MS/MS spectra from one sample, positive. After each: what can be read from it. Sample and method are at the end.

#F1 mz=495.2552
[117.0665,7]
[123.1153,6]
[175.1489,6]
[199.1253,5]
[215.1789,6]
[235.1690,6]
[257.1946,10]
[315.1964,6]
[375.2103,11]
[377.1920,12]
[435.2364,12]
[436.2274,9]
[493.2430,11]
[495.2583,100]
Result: Best ion formula, uncertain: C24H40NaO9+. This scan alone may not settle the call. Elutes at 5.4 min.

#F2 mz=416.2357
[81.0695,5] <C6H9+>
[91.0516,5]
[95.0841,3]
[105.0702,6] <C8H9+>
[119.0846,14] <C9H11+>
[133.1018,8]
[134.1058,3]
[147.1178,8]
[175.1480,100] <C13H19+>
[176.1518,11]
[416.2367,28] <C23H34N3O2S+ precursor>
Result: [M+H]+ of C23H33N3O2S; best candidate, uncertain: Cc1cc(C(C)(C)C)cc(C)c1CN1CCN(c2ccc(S(N)(=O)=O)cc2)CC1. Elutes at 5.4 min.
Possible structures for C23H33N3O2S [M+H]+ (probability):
  Cc1cc(C(C)(C)C)cc(C)c1CN1CCN(c2ccc(S(N)(=O)=O)cc2)CC1, p=52%
  not listed, p=48%

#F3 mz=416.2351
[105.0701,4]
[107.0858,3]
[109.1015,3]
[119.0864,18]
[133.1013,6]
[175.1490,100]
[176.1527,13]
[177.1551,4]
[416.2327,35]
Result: Best ion formula, uncertain: C23H34N3O2S+. This scan alone may not settle the call. Elutes at 5.4 min.

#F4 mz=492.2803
[119.0843,10]
[133.0989,7]
[175.1485,100] <C13H19+>
[176.1548,12] <C13H20+•>
[235.1690,5] <C15H23O2+>
[253.1824,5]
[355.2120,10] <C19H31O6+ loss of C4H11NO4>
[375.2177,7] <C22H31O5+ loss of CH11NO5>
[415.2314,38] <C21H35O8+ loss of C2H7NO2>
[416.2336,9]
[419.1773,5]
[435.2336,6]
[436.2368,5]
[492.2776,6] <C23H42NO10+ precursor>
Result: C23H42NO10+; most likely C23H38O10 as [M+NH4]+. No structure assigned. Elutes at 5.4 min.
Possible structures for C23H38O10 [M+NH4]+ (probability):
  (4,6,7,9-tetraacetyloxy-5-propyldecan-2-yl) acetate, CCCC(C(CC(C)OC(C)=O)OC(C)=O)C(OC(C)=O)C(CC(C)OC(C)=O)OC(C)=O, p=9%
  CCCC(CC(CC(CC(CC(C)OC(C)=O)OC(C)=O)OC(C)=O)OC(C)=O)OC(C)=O (in silico), p=5%
  not listed, p=86%

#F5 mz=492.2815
[79.0522,5]
[119.0870,12]
[133.0992,10]
[147.1138,7]
[175.1484,100] <C13H19+>
[176.1517,16]
[235.1708,7]
[315.2010,5]
[355.2101,6] <C19H31O6+ loss of C4H11NO4>
[401.1653,8]
[415.2346,33]
[416.2426,5]
[426.1490,6]
[437.2065,6]
Result: C23H42NO10+; most likely C23H38O10 as [M+NH4]+. No structure assigned. This scan alone may not settle the call. Elutes at 5.4 min.

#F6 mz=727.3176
[117.0682,12]
[129.0708,10]
[171.2217,10]
[183.1128,10]
[225.1633,28] <C17H21+>
[283.2075,10]
[285.1826,26]
[323.2552,17] <C18H36NaO3+>
[607.2725,28]
[665.3052,22]
[667.2915,27] <C31H48NaO14+ loss of C2H4O2>
[668.3028,12]
[725.3333,88]
[727.3143,100] <C33H52NaO16+ precursor>
Result: Best ion formula, uncertain: C33H52NaO16+. This scan alone may not settle the call. Elutes at 5.4 min.

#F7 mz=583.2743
[101.0592,7] <C5H9O2+>
[171.1387,12] <C10H19O2+>
[201.1665,13]
[323.2735,5] <C24H35+>
[403.2159,13] <C16H35O11+ loss of C11H9NaO>
[461.2474,7] <C24H38NaO7+ loss of C3H6O5>
[463.2289,17]
[463.2711,5]
[469.1579,6]
[521.2692,11] <C26H42NaO9+ loss of CH2O3>
[523.2560,17] <C27H39O10+ loss of H5NaO2>
[524.2516,7]
[581.2927,23]
[583.2728,100] <C27H44NaO12+ precursor>
Result: Best ion formula, uncertain: C27H44NaO12+. This scan alone may not settle the call. Elutes at 5.5 min.

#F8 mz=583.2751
[87.0439,7] <C4H7O2+>
[133.1017,8]
[145.1029,6]
[171.1380,28] <C10H19O2+>
[201.1631,6] <C15H21+>
[343.1887,6] <C19H28NaO4+>
[401.2287,8] <C22H34NaO5+ loss of C5H10O7>
[403.2132,7]
[461.2469,6]
[463.2269,13] <C23H36NaO8+ loss of C4H8O4>
[521.2778,15]
[523.2523,27]
[581.2957,64]
[583.2728,100] <C27H44NaO12+ precursor>
Result: Best ion formula, uncertain: C27H44NaO12+. This scan alone may not settle the call. Elutes at 5.5 min.

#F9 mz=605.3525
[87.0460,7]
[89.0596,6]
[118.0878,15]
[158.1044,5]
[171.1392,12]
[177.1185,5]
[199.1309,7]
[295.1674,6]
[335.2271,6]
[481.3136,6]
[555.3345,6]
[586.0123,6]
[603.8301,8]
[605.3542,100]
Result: By mass alone: 89.0596 C4H9O2+. Elutes at 5.5 min.

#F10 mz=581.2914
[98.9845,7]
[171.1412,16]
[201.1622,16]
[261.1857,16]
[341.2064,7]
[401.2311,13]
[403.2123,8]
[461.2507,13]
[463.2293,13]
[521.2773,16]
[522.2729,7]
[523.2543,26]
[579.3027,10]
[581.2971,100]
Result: Unassigned. Elutes at 5.5 min.

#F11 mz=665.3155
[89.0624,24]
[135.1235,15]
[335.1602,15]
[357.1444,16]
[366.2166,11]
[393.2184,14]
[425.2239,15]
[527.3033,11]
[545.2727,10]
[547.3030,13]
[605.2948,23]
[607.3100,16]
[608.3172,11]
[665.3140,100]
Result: Best ion formula, uncertain: C32H50NaO13+. This scan alone may not settle the call. Elutes at 5.5 min.

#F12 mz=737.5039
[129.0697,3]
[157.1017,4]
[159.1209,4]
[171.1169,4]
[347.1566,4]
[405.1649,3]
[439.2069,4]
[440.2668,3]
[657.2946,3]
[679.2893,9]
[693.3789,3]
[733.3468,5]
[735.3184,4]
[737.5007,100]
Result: The ion is C36H74NaO13+. Another ion of the same compound would help confirm this. Elutes at 5.5 min.

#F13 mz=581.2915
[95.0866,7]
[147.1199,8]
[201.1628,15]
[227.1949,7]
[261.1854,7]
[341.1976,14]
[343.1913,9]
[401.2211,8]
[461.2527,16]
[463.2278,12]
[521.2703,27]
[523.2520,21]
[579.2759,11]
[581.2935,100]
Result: Best ion formula, uncertain: C28H46NaO11+. This scan alone may not settle the call. Elutes at 5.5 min.

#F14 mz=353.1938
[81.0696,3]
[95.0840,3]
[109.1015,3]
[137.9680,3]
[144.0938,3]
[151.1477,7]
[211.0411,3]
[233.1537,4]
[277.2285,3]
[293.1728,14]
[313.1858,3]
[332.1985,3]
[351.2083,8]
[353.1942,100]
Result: Best ion formula, uncertain: C17H30NaO6+. Elutes at 5.5 min.

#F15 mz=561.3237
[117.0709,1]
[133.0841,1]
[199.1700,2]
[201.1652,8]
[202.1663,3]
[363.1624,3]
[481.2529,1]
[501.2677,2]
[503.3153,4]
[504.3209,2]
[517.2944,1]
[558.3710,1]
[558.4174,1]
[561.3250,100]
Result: The ion is C26H50NaO11+. This scan alone may not settle the call. Elutes at 5.6 min.

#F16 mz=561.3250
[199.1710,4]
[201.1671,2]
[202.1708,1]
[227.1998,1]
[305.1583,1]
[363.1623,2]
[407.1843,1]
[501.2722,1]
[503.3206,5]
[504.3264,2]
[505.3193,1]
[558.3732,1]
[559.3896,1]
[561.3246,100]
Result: Likely CCCCCCCCCC(=O)OCCOCCOCCOCCOCCOCCOCCOCC(=O)O (C26H50O11, [M+Na]+). Elutes at 5.6 min.

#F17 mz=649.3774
[159.1141,1]
[199.1685,3] <C12H23O2+>
[200.1752,2]
[201.1821,1]
[227.2018,2]
[363.1667,1]
[467.2661,1]
[477.2318,1] <C20H38NaO11+ loss of C10H20O2>
[495.2394,2] <C20H40NaO12+ loss of C10H18O>
[591.3716,7]
[592.3749,1]
[593.3709,1]
[647.4310,1]
[649.3773,100] <C30H58NaO13+ precursor>
Result: Best ion formula, uncertain: C30H58NaO13+. This scan alone may not settle the call. Elutes at 5.6 min.

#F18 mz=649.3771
[199.1707,2]
[200.1745,2]
[227.1974,1]
[275.1104,1]
[327.2007,2] <C14H31O8+>
[363.1600,1] <C14H28NaO9+>
[495.2428,1]
[587.3019,1]
[591.3756,6] <C30H55O11+ loss of H3NaO2>
[592.3751,2]
[593.3667,1]
[646.4363,2]
[647.4333,3]
[649.3782,100] <C30H58NaO13+ precursor>
Result: Best ion formula, uncertain: C30H58NaO13+. Elutes at 5.7 min.

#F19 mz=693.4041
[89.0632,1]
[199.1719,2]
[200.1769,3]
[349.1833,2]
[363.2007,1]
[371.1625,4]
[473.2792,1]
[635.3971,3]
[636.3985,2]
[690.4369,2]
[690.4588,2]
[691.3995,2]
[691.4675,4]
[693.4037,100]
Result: Best ion formula, uncertain: C32H62NaO14+. Another ion of the same compound would help confirm this. Elutes at 5.7 min.

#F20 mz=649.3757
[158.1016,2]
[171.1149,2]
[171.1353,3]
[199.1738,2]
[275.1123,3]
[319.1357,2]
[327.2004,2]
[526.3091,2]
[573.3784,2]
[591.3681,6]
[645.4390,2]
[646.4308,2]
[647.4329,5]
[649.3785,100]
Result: Best ion formula, uncertain: C30H58NaO13+. This scan alone may not settle the call. Elutes at 5.7 min.

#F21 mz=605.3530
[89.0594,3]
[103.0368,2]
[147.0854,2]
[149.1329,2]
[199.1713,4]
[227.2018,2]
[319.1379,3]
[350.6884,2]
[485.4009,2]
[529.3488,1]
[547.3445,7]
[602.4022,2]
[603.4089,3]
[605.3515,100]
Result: Best ion formula, uncertain: C30H53O12+. Elutes at 5.7 min.

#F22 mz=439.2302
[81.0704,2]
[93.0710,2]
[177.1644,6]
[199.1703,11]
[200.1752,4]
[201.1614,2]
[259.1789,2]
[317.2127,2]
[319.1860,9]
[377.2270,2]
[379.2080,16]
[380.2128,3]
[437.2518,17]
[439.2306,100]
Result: Best ion formula, uncertain: C21H36NaO8+. This scan alone may not settle the call. Elutes at 5.7 min.

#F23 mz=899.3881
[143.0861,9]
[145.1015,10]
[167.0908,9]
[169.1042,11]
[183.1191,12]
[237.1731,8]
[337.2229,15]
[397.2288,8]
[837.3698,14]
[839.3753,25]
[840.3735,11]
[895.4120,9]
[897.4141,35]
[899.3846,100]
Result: Best ion formula, uncertain: C41H64NaO20+. This scan alone may not settle the call. Elutes at 5.7 min.

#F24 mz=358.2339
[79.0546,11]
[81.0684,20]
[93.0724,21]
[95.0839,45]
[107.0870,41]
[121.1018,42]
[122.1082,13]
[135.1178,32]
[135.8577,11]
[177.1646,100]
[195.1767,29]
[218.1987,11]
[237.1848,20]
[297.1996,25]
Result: By mass alone: 121.1018 C9H13+, 79.0546 C6H7+. Elutes at 5.7 min.

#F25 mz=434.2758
[95.0851,27] <C7H11+>
[97.1012,17] <C7H13+>
[107.0868,19]
[121.1013,38] <C9H13+>
[135.1163,33] <C10H15+>
[177.1643,88] <C13H21+>
[178.1681,22]
[199.1691,58] <C12H23O2+>
[217.1948,14] <C16H25+>
[237.1803,49]
[297.2065,75] <C17H29O4+ loss of C4H11NO4>
[298.2072,22]
[357.2287,100]
[358.2324,20]
Result: C21H40NO8+; most likely C21H36O8 as [M+NH4]+. No structure assigned. Elutes at 5.7 min.
Possible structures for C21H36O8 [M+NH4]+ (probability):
  [7-acetyloxy-4,4-bis(3-acetyloxypropyl)heptyl] acetate, CC(=O)OCCCC(CCCOC(C)=O)(CCCOC(C)=O)CCCOC(C)=O, p=7%
  [(2S,3S,4R)-2,3,4-triacetyloxytridecyl] acetate, CCCCCCCCCC(OC(C)=O)C(OC(C)=O)C(COC(C)=O)OC(C)=O, p=5%
  not listed, p=88%

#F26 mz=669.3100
[171.1143,6]
[199.1701,13] <C12H23O2+>
[227.1805,11]
[309.1892,10] <C14H29O7+>
[341.2163,15] <C15H33O8+>
[427.2493,8]
[489.2449,6] <C25H38NaO8+ loss of C6H12O6>
[547.2873,15]
[549.2676,11]
[607.3211,10]
[609.2862,24] <C29H46NaO12+ loss of C2H4O2>
[610.2934,9]
[667.3339,39]
[669.3095,100] <C31H50NaO14+ precursor>
Result: The ion is C31H50NaO14+. This scan alone may not settle the call. Elutes at 5.7 min.

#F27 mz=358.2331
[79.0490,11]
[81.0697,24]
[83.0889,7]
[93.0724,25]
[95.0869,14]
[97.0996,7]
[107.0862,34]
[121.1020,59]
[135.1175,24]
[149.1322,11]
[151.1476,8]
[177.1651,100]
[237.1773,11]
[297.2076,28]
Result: Best ion formula, uncertain: C21H32N3S+. This scan alone may not settle the call. Elutes at 5.7 min.

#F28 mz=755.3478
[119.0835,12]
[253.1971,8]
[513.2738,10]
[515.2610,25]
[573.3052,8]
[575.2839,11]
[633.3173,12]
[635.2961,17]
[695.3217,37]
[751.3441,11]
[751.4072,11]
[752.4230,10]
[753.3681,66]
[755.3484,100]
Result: Best ion formula, uncertain: C35H56NaO16+. Another ion of the same compound would help confirm this. Elutes at 5.7 min.

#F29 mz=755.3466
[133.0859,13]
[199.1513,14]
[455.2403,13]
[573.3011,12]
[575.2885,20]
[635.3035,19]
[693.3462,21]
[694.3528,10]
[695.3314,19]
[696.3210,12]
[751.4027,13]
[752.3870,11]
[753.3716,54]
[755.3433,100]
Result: Best ion formula, uncertain: C35H56NaO16+. Another ion of the same compound would help confirm this. Elutes at 5.7 min.

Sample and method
Source: Homo sapiens
MS platform: maXis impact HD
This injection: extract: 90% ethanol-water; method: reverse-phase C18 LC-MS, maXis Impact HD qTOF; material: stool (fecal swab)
Data set: American Gut Phase 1 - Metabolomics
Keywords: human, stool, fecal, metabolome
